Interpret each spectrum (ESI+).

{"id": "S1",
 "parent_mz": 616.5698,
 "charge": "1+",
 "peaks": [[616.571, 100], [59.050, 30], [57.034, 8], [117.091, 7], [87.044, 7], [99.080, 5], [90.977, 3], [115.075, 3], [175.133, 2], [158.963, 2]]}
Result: Ranked ion formulas (unconfirmed): C40H74NO3+ 0.24. Low-mass fragments fit 87.044 C4H7O2+, 59.050 C3H7O+, 57.034 C3H5O+. RT 7.1 min.

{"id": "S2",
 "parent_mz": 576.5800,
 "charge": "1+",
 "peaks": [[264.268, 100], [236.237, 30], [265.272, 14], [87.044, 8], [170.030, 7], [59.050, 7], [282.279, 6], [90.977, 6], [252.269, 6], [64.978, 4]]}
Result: Low-mass fragments fit 87.044 C4H7O2+, 59.050 C3H7O+. RT 7.2 min.

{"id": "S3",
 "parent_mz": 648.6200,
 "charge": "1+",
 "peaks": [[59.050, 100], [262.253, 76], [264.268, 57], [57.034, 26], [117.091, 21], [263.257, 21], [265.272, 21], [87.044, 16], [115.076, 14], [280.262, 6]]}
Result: Low-mass fragments fit 87.044 C4H7O2+, 59.050 C3H7O+, 57.034 C3H5O+. RT 7.2 min.

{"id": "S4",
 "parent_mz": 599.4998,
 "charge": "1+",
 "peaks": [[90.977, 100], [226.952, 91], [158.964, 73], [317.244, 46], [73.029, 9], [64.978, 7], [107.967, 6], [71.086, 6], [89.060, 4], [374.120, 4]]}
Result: Low-mass fragments fit 73.029 C3H5O2+, 71.086 C5H11+. RT 7.2 min.

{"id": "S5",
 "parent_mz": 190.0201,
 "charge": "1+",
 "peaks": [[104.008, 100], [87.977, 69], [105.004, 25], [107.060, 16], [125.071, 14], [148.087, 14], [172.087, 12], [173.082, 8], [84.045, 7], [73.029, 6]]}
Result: No confident match or formula. RT 7.6 min.

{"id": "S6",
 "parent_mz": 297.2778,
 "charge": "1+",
 "peaks": [[87.044, 100, "C4H7O2+"], [232.928, 49], [250.938, 26], [95.086, 18, "C7H11+"], [84.960, 15], [89.060, 15], [175.097, 14], [131.070, 11], [69.070, 10, "C5H9+"], [81.070, 10, "C6H9+"]]}
Result: Likely formula C19H36O2 ([M+H]+, ion C19H37O2+). Class: Fatty Acyls. RT 8.2 min.

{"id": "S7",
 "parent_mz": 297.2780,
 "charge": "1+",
 "peaks": [[87.044, 100, "C4H7O2+"], [232.929, 45], [250.938, 25], [175.096, 25], [121.101, 19, "C9H13+"], [149.133, 18, "C11H17+"], [95.085, 18, "C7H11+"], [135.117, 18, "C10H15+"], [84.960, 17], [81.070, 17, "C6H9+"]]}
Result: Likely formula C19H36O2 ([M+H]+, ion C19H37O2+). Class: Fatty Acyls. RT 8.9 min.

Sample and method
Organism or sample type: Homo sapiens
Instrument: Q Exactive
Extract: ethanol-water (9:1)
Method: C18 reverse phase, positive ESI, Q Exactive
Material: feces
Keywords: SEED, untargeted metabolomics, fecal
